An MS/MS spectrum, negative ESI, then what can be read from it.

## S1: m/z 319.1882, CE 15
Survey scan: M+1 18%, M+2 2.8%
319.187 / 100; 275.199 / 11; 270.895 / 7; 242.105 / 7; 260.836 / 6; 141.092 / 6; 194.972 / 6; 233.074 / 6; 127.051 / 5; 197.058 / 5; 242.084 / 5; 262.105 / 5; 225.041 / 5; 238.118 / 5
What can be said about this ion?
Neutral losses: CO2 to 275.199. RT = 181 s

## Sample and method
Instrument: Waters SYNAPT G2-S
